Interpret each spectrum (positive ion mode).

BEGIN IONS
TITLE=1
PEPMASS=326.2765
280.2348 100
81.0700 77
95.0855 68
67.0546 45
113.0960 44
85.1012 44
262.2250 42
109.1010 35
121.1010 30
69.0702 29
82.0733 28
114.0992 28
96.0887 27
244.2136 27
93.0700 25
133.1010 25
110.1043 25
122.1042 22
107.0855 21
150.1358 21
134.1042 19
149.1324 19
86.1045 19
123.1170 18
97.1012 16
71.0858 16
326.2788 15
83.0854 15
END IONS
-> Ion formula probably C20H37O3+. The selected precursor is its M+1 isotope peak. tR 337 s.

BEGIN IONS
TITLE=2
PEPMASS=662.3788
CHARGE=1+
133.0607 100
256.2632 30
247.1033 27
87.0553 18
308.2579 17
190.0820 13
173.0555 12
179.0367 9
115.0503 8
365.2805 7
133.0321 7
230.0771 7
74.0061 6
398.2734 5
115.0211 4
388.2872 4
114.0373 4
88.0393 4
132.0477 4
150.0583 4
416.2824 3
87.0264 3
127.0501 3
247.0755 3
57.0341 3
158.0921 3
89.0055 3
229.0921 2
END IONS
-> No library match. No confident formula. Small ions: 173.0555 C6H9N2O4+, 115.0503 C4H7N2O2+, 87.0553 C3H7N2O+. tR 358 s.

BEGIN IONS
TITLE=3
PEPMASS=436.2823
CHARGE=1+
155.0103 100 C3H8O5P+
282.2790 42 C18H36NO+
393.2397 21 C19H38O6P+
436.2774 20 precursor
57.0705 14 C4H9+
109.1012 11 C8H13+
71.0858 11 C5H11+
95.0855 10 C7H11+
98.9842 9 H4O4P+
81.0701 9 C6H9+
239.2375 8 C16H31O+
313.2732 8 C19H37O3+
83.0854 7 C6H11+
69.0701 6 C5H9+
85.1014 6 C6H13+
67.0547 5 C5H7+
74.0968 5 C4H12N+
123.1175 4 C9H15+
215.0594 4
195.9371 3
277.2429 3
85.9535 3
END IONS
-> Likely the lipid LPE 16:0 (C21H44NO7P, [M+H-H2O]+). tR 372 s.

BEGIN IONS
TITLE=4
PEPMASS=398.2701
398.2697 100 precursor
334.2715 42 C19H37NNaO2+
115.0866 33
85.0286 17 C4H5O2+
70.0654 14 C4H8N+
318.2023 6
86.0319 6
116.0900 5
116.0706 5 C5H10NO2+
81.0702 4 C6H9+
290.2466 4
95.0855 4 C7H11+
134.0965 3 C9H12N+
383.2459 3
87.0327 3
121.1012 2
109.1013 2 C8H13+
125.0451 2
288.2007 2
116.0005 2
380.3363 2
381.3205 2
93.0697 2
264.2304 2
69.0701 2
110.1039 2
60.0810 1
135.1172 1
END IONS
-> C20H41NNaO3S+; most likely C20H41NO3S as [M+Na]+. No structure assigned. Another ion of the same compound would help confirm this. tR 374 s.

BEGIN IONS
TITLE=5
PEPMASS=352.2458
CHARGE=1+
262.2527 100
352.2459 82 precursor
81.0699 11 C6H9+
94.0650 10 C6H8N+
95.0856 9 C7H11+
93.0700 9 C7H9+
121.1009 8
90.0549 8 C3H8NO2+
245.2266 8
133.1010 8 C10H13+
119.0853 8 C9H11+
67.0545 7 C5H7+
107.0852 7 C8H11+
91.0542 7 C7H7+
105.0698 6 C8H9+
135.1166 6 C10H15+
96.0807 6 C6H10N+
334.2755 5
250.2521 5 C17H32N+
79.0544 5 C6H7+
109.1007 5 C8H13+
233.2259 5 C17H29+
82.0651 5 C5H8N+
83.0855 4 C6H11+
69.0700 4 C5H9+
95.0727 4
280.2624 3
56.0498 3
END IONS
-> Tentatively 3-hydroxyhexadecanoyl glycine, CCCCCCCCCCCCCC(O)CC(=O)NCC(=O)O or a related isomer (C18H35NO4, [M+Na]+). Class: Carboxylic acids and derivatives. Another ion of the same compound would help confirm this. tR 389 s.

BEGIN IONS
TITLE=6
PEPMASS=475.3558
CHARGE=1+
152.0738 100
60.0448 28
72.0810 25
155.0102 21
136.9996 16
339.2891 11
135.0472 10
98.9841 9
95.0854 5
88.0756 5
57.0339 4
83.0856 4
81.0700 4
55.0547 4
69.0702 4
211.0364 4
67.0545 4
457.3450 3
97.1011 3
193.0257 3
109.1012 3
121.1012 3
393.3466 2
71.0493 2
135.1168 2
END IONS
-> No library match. Candidate ion formulas, none certain: C25H51N2O4S+ (score 0.28, explains 72%). Small ions: 95.0854 C7H11+, 72.0810 C4H10N+, 60.0448 C2H6NO+. tR 392 s.

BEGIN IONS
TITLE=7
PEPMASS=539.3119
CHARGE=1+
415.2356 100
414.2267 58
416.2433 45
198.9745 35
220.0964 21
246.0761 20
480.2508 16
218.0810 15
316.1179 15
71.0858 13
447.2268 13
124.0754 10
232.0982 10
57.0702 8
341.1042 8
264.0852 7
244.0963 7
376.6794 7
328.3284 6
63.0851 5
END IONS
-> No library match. Candidate ion formulas, none certain: C31H43N2O6+ (score 0.12, explains 69%). Small ions: 124.0754 C7H10NO+, 71.0858 C5H11+, 57.0702 C4H9+. tR 413 s.

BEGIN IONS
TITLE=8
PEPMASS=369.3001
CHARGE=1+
277.2162 100
121.1012 63
135.1168 47 C10H15+
93.0699 24 C7H9+
81.0700 23 C6H9+
95.0855 20 C7H11+
107.0856 18 C8H11+
67.0546 18 C5H7+
149.1325 17 C11H17+
259.2057 15
133.1011 13 C10H13+
323.2580 12 C20H35O3+
79.0544 11 C6H7+
369.2968 11 precursor
151.1116 10 C10H15O+
159.1167 10 C12H15+
109.1010 9 C8H13+
83.0857 8 C6H11+
161.1323 8 C12H17+
91.0541 8 C7H7+
147.1167 8 C11H15+
241.1951 8
97.1012 8 C7H13+
145.1013 7 C11H13+
163.1123 7 C11H15O+
119.0856 7 C9H11+
231.2098 7
69.0702 6 C5H9+
END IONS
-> C22H41O4+; most likely C22H40O4 as [M+H]+. No structure assigned. tR 446 s.
Structure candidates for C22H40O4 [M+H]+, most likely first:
diethyl (Z)-octadec-9-enedioate, CCOC(=O)CCCCCCCC=CCCCCCCCC(=O)OCC (0.29)
none of these (0.71)

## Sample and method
Source given for the study: environmental samples
Acquired on: Q Exactive
Preparation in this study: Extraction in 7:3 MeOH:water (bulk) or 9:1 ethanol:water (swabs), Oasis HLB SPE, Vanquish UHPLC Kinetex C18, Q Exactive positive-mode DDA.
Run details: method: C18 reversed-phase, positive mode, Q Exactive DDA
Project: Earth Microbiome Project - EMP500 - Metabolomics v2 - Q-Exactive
Tags: Earth Microbiome Project, Sequencing, Soil, Sediment, Animal, Water
